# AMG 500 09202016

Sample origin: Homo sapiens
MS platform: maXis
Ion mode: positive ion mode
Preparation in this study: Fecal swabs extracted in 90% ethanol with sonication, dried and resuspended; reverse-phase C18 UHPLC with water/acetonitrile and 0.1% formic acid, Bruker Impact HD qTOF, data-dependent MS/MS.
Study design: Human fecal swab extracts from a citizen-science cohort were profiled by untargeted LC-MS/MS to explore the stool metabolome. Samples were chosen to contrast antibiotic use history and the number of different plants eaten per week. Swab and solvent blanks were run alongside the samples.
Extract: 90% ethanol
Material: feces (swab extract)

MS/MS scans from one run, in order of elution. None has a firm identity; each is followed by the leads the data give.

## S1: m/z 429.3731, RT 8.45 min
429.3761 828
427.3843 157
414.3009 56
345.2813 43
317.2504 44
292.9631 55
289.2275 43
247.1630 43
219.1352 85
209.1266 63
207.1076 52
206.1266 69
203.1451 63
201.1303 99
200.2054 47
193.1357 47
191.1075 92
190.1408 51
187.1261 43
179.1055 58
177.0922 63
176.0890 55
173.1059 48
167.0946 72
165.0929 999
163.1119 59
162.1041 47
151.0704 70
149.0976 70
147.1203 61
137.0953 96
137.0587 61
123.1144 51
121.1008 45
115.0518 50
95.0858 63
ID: Main product ions: 191.1075 C12H15O2+, 149.0976 C10H13O+. Composition C29H49O2+; not identified further. Much of the strong signal is not assigned to this ion.

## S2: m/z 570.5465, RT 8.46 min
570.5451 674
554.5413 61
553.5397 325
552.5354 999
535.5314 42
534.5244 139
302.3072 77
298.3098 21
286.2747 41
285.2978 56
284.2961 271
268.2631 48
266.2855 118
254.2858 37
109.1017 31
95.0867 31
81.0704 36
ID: Fragment formulas: 552.5354 C35H70NO3+, 284.2961 C18H38NO+, 266.2855 C18H36N+. Tentatively the lipid Cer 35:0;O3 (C35H71NO4, [M+H]+). Estimated probability 0.52.

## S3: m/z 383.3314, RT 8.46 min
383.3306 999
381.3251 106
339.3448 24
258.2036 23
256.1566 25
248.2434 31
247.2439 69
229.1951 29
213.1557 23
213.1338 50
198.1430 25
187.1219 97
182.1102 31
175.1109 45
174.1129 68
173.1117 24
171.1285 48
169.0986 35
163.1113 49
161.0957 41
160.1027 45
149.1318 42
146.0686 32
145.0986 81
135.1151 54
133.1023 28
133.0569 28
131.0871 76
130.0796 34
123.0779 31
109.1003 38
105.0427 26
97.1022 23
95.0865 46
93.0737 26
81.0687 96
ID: Fragment formulas: 247.2439 C18H31+, 131.0871 C10H11+, 95.0865 C7H11+. Ion formula probably C27H43O+.

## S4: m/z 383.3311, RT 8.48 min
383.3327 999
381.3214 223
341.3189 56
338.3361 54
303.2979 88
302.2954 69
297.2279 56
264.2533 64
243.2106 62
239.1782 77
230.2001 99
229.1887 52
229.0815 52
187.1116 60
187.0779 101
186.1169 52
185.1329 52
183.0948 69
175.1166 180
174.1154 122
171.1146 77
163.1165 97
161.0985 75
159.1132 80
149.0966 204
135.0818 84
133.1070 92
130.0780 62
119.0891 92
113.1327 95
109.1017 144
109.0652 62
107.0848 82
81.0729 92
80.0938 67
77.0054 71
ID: Ion formula probably C27H43O+. This scan alone may not settle the call.

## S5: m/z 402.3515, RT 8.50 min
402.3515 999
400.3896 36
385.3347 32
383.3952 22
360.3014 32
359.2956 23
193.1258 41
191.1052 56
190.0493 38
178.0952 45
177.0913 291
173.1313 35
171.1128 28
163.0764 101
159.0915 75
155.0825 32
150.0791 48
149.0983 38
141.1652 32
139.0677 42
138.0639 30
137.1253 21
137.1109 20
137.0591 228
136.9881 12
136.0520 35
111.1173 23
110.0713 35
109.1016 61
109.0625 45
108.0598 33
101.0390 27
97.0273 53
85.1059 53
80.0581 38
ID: Low-mass fragments fit 155.0825 C7H11N2O2+, 141.1652 C10H21+, 110.0713 C5H8N3+, 109.1016 C8H13+, 101.0390 C8H5+.

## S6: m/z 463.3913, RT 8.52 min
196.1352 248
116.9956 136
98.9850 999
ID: Ion formula probably C26H56O4P+. This scan alone may not settle the call. Estimated probability 0.73.

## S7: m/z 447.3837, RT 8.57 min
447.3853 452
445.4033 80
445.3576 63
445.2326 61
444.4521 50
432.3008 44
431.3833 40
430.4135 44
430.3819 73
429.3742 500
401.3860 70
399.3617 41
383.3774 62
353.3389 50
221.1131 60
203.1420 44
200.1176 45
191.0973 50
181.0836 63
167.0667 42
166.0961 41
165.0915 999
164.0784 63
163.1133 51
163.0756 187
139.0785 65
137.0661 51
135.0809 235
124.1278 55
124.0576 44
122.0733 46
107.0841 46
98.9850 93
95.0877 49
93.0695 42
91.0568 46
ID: Fragment formulas: 429.3742 C29H49O2+, 165.0915 C10H13O2+. C29H51O3+; most likely C29H50O3 as [M+H]+. No structure assigned. Estimated probability 0.86.
Possible structures for C29H50O3 [M+H]+ (probability): Tocopherylquinone, CC1=C(C)C(=O)C(CCC(C)(O)CCCC(C)CCCC(C)CCCC(C)C)=C(C)C1=O 25% | Cc1c(O)c(C)c2c(c1CO)OC(C)(CCCC(C)CCCC(C)CCCC(C)C)CC2 18% | Cc1c(C)c2c(c(C)c1O)CCC(C)(CCCC(C)CC(O)CC(C)CCCC(C)C)O2 9% | 13-hydroxy-alpha-tocopherol, Cc1c(C)c2c(c(C)c1O)CCC(C)(CCCC(C)CCCC(C)CCCC(C)CO)O2 8% | Cc1c(C)c2c(c(C)c1O)CCC(C)(CCCC(C)CCCC(C)CCC(O)C(C)C)O2 5% | other 35%

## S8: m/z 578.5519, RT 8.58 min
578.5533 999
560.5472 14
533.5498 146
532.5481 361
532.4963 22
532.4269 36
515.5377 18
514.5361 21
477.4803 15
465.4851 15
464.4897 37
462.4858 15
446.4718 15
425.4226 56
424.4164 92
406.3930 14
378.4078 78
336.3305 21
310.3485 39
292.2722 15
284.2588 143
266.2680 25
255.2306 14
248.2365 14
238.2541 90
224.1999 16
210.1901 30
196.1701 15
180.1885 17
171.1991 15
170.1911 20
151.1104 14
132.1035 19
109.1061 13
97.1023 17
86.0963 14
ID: Neutral losses: CH2O2 to 532.5481. Low-mass fragments fit 170.1911 C11H24N+.

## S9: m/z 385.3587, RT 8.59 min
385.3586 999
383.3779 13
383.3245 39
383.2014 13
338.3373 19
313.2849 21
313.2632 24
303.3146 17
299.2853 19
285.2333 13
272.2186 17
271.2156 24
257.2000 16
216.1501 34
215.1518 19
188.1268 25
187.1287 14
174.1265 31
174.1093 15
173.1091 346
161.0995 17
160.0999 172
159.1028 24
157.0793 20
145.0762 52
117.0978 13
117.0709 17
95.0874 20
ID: Tentative formulas, best first: C26H45N2+, score 0.42. Low-mass fragments fit 159.1028 C8H15O3+, 145.0762 C9H9N2+, 117.0709 C9H9+.

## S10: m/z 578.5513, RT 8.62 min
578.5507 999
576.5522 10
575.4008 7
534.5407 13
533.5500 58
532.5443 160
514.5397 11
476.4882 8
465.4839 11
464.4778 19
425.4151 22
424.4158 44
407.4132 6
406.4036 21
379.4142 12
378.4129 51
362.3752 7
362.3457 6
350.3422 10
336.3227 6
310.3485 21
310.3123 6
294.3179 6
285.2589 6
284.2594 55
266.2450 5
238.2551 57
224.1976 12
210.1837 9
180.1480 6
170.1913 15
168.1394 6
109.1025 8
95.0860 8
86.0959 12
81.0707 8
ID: Low-mass fragments fit 170.1913 C11H24N+, 109.1025 C8H13+, 81.0707 C6H9+.

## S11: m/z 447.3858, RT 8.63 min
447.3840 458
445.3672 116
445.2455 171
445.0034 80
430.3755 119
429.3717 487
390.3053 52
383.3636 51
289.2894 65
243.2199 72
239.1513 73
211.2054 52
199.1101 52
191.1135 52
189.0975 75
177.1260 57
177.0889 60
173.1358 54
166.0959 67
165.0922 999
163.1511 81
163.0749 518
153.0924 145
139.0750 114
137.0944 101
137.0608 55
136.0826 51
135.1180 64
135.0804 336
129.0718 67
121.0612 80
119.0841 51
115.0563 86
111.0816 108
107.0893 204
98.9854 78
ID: Composition C29H51O3+; not identified further. This scan alone may not settle the call.

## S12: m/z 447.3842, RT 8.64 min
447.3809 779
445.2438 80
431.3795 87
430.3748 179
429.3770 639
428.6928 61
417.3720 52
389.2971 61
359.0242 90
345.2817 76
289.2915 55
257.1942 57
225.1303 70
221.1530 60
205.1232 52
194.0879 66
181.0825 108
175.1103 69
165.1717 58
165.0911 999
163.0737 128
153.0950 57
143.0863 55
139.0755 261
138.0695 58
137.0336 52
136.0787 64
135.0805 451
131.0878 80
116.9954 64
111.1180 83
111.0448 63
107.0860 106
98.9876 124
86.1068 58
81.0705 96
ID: Tentative formulas, best first: C29H51O3+, score 0.96. The first would be C29H50O3 as [M+H]+. Under C29H51O3+: peaks explained: 429.3770 C29H49O2+, 165.0911 C10H13O2+, 139.0755 C8H11O2+, 135.0805 C9H11O+.

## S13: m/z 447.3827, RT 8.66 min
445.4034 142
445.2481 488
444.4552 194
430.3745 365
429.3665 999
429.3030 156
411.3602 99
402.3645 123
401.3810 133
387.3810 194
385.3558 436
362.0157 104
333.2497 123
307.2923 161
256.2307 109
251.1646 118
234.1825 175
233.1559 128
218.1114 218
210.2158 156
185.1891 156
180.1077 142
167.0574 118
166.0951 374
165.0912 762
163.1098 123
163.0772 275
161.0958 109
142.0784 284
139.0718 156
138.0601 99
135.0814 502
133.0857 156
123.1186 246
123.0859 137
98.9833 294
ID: Main product ions: 165.0912 C10H13O2+, 135.0814 C9H11O+. Ion formula probably C29H51O3+.

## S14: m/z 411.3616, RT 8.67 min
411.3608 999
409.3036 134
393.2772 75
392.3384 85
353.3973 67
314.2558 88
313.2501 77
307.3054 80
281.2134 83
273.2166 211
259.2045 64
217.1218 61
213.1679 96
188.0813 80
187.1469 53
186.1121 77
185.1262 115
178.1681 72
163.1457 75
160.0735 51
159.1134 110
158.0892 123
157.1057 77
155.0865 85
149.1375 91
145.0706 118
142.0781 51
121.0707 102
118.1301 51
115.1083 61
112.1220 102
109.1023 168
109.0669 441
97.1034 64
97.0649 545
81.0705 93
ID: Low-mass fragments fit 155.0865 C12H11+, 109.1023 C8H13+, 81.0705 C6H9+.

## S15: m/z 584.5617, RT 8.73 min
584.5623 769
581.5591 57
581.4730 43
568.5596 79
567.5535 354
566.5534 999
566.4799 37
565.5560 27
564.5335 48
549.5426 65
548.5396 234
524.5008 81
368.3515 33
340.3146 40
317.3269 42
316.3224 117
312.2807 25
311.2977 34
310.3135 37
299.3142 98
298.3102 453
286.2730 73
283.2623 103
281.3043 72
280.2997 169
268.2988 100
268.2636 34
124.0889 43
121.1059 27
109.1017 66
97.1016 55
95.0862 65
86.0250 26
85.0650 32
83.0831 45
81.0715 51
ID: Composition C36H74NO4+; not identified further. This scan alone may not settle the call.

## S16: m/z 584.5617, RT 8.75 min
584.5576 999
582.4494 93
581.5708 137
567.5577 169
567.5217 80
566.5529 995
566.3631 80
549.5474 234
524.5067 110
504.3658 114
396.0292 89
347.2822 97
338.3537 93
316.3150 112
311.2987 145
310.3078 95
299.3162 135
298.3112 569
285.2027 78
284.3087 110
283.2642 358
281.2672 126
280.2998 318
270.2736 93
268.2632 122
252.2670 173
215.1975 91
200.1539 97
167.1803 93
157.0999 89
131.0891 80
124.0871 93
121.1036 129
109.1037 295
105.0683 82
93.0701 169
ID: Tentative formulas, best first: C36H74NO4+, score 0.93. The first would be C36H73NO4 as [M+H]+. Under C36H74NO4+: main product ions: 566.5529 C36H72NO3+, 298.3112 C19H40NO+, 283.2642 C18H35O2+. Neutral losses: H2O to 566.5529.
